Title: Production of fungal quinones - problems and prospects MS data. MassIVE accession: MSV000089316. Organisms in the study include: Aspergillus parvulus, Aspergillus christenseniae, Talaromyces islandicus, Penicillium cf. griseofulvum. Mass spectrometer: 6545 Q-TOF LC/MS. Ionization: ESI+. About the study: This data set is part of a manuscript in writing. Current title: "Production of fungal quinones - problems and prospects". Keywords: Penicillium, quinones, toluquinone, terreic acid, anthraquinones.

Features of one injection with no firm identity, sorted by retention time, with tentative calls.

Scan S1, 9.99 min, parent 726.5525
strong (>30%): 276.2667 [C19H34N+] 510.4666 528.4792 [C35H62NO2+] 546.4879 [C35H64NO3+] 708.5419 [C41H74NO8+ loss of H2O]
medium (5-30%): 231.2117 [C17H27+] 252.2304 [C16H30NO+] 259.2401 [C19H31+] 294.2419 [C18H32NO2+] 338.2704 [C20H36NO3+] 366.3006 [C22H40NO3+] 456.3363 498.4661 [C34H60NO+] 516.4731 [C34H62NO2+] 530.4926 [C35H64NO2+] 585.4905 [C38H65O4+] 708.8265 709.5419
weak (<5%): 322.2707 [C20H36NO2+] 529.4761 709.7609 720.7455
-> Likely the lipid HexCer 35:3;O3 (C41H75NO9, [M+H]+). Estimated probability 0.87.

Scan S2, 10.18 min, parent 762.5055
strong (>30%): 120.9650 164.0083 [C2H8NNaO4P+] 599.5012 621.4832
medium (5-30%): 57.0688 [C4H9+] 121.0989 149.1321 [C11H17+] 173.1310 175.1464 439.2199 622.4796 720.4626
weak (<5%): 67.0531 71.0851 [C5H11+] 457.2395 622.1057
-> Likely formula C41H74NO8P ([M+Na]+, ion C41H74NNaO8P+). Class: Glycerophospholipids. Estimated probability 0.89.

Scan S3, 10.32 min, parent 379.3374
strong (>30%): 69.0690 [C5H9+]
medium (5-30%): 41.0381 [C3H5+] 43.0539 [C3H7+] 55.0536 [C4H7+] 57.0692 [C4H9+] 67.0536 [C5H7+] 79.0536 [C6H7+] 81.0696 [C6H9+] 83.0847 [C6H11+] 91.0531 [C7H7+] 93.0692 [C7H9+] 95.0843 [C7H11+] 119.0859 [C9H11+] 131.0851 [C10H11+] 143.0842 [C11H11+] 145.1005 [C11H13+]
weak (<5%): 105.0689 [C8H9+] 129.0694 [C10H9+] 144.0932
-> Ion formula C28H43+; adduct and structure open. Class: Steroids and steroid derivatives. This scan alone may not settle the call. Estimated probability 0.97.
Structure candidates, most likely first: Ergosterol, CC(C)C(C)C=CC(C)C1CCC2C3=CC=C4CC(O)CCC4(C)C3CCC21C as [M+H-H2O]+ 0.23 | CC(C)C(C)C=CC(C)C1CCC2C3C(O)C=C4CC(O)CCC4(C)C3CCC12C as [M+H-2H2O]+ 0.07 | CC1=C(C=CC2=CCCC3(C)C2CCC3C(C)C=CC(C)C(C)C)CC(O)CC1 as [M+H-H2O]+ 0.04 | ergosta-7,22-diene-3beta,6beta-diol, CC(C)C(C)C=CC(C)C1CCC2C3=CC(O)C4CC(O)CCC4(C)C3CCC21C as [M+H-2H2O]+ 0.03 | not listed 0.63

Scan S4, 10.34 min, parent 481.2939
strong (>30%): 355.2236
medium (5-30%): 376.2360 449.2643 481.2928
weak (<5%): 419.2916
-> Candidate ion formulas, none certain: C25H41N2O7+ (score 0.19, explains 87%); C30H41O5+ (score 0.12, explains 87%). Neutral losses: CH4O to 449.2643.

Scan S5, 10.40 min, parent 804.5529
strong (>30%): 804.5508 [precursor]
medium (5-30%): 86.0961 [C5H12N+] 621.4837 745.4780 [C41H71NaO8P+ loss of C3H9N]
weak (<5%): 146.9796 599.5063 746.4794
-> Likely formula C44H80NO8P ([M+Na]+, ion C44H80NNaO8P+). Class: Glycerophospholipids. Estimated probability 0.71.

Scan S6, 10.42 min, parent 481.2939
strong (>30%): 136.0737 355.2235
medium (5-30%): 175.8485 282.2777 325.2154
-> Candidate ion formulas, none certain: C25H41N2O7+ (score 0.11, explains 91%).

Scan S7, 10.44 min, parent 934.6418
strong (>30%): 415.1748 [C23H27O7+] 471.2368 [C27H35O7+] 527.2991 [C31H43O7+] 563.2258
medium (5-30%): 149.0604 [C9H9O2+] 219.1717 [C15H23O+ (piece *Cc1cc(C(C)(C)C)c(O)c(C(C)(C)C)c1)] 416.1802 472.2412 581.2374 [C32H37O10+] 583.3616 [C35H51O7+] 619.2899 637.2998 [C36H45O10+] 639.4233 [C39H59O7+] 675.3515 693.3629 [C40H53O10+] 731.4135
weak (<5%): 205.1217 [C13H17O2+] 528.3046 787.4773
-> [M+NH4]+ of C56H84O10, probably CC(C)(C)c1cc(CCC(=O)OCC(CO)(COC(=O)CCc2cc(C(C)(C)C)c(O)c(C(C)(C)C)c2)COC(=O)CCc2cc(C(C)(C)C)c(O)c(C(C)(C)C)c2)cc(C(C)(C)C)c1O. Estimated probability 0.74.
Structure candidates for C56H84O10 [M+NH4]+, most likely first: CC(C)(C)c1cc(CCC(=O)OCC(CO)(COC(=O)CCc2cc(C(C)(C)C)c(O)c(C(C)(C)C)c2)COC(=O)CCc2cc(C(C)(C)C)c(O)c(C(C)(C)C)c2)cc(C(C)(C)C)c1O 0.74 | not listed 0.26

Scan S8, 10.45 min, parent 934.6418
strong (>30%): 693.3631 [C40H53O10+] 731.4144 749.4256 [C44H61O10+] 805.4862 [C48H69O10+] 934.6379 [precursor]
medium (5-30%): 415.1733 [C23H27O7+] 471.2357 [C27H35O7+] 527.2990 [C31H43O7+] 563.2245 581.2396 [C32H37O10+] 583.3625 [C35H51O7+] 619.2854 637.3000 [C36H45O10+] 639.4246 [C39H59O7+] 675.3537 694.3652 750.4293
weak (<5%): 787.4780
-> [M+NH4]+ of C56H84O10, probably CC(C)(C)c1cc(CCC(=O)OCC(CO)(COC(=O)CCc2cc(C(C)(C)C)c(O)c(C(C)(C)C)c2)COC(=O)CCc2cc(C(C)(C)C)c(O)c(C(C)(C)C)c2)cc(C(C)(C)C)c1O. This scan alone may not settle the call. Estimated probability 0.70.
Structure candidates for C56H84O10 [M+NH4]+, most likely first: CC(C)(C)c1cc(CCC(=O)OCC(CO)(COC(=O)CCc2cc(C(C)(C)C)c(O)c(C(C)(C)C)c2)COC(=O)CCc2cc(C(C)(C)C)c(O)c(C(C)(C)C)c2)cc(C(C)(C)C)c1O 0.70 | not listed 0.30

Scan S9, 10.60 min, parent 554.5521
strong (>30%): 554.5496 [precursor]
medium (5-30%): 270.2786 [C17H36NO+] 311.2944 [C20H39O2+]
weak (<5%): 57.0687 [C4H9+] 112.1193 264.2671 [C18H34N+] 271.7231 283.2656 288.2847 298.3099 [C19H40NO+] 467.3128
-> Ion formula C35H72NO3+; adduct and structure open. This scan alone may not settle the call. Estimated probability 0.97.

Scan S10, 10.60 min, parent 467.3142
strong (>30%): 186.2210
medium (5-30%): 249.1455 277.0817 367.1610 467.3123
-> Candidate ion formulas, none certain: C25H43N2O6+ (score 0.11, explains 58%).

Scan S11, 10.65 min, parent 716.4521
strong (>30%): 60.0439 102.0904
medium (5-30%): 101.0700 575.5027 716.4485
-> Fragments with one fitting formula: 101.0700 C4H9N2O+, 60.0439 C2H6NO+.

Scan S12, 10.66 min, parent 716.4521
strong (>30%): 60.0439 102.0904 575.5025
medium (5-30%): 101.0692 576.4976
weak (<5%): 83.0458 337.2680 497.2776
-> Fragments with one fitting formula: 101.0692 C4H9N2O+, 60.0439 C2H6NO+.

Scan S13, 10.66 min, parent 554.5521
strong (>30%): 554.5498 [precursor]
medium (5-30%): 270.2800 [C17H36NO+] 283.2614 [C18H35O2+]
weak (<5%): 41.0371 [C3H5+] 71.0850 [C5H11+] 102.0908 186.2202 [C12H28N+] 298.3116 [C19H40NO+] 311.2946 [C20H39O2+] 467.3116 551.2846 551.8284
-> Ion formula C35H72NO3+; adduct and structure open. This scan alone may not settle the call. Estimated probability 0.97.

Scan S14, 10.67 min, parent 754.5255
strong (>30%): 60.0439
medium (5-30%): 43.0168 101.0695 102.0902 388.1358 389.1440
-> Fragments with one fitting formula: 101.0695 C4H9N2O+, 60.0439 C2H6NO+, 43.0168 C2H3O+.

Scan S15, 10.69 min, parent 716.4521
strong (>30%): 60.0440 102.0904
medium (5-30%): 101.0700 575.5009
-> Fragments with one fitting formula: 101.0700 C4H9N2O+, 60.0440 C2H6NO+.

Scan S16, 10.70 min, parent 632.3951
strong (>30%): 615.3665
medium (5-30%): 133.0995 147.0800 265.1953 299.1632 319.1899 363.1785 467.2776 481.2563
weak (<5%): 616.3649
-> Candidate ion formulas, none certain: C39H54NO6+ (score 0.28, explains 94%); C34H54N3O8+ (score 0.14, explains 94%). Neutral losses: NH3 to 615.3665.
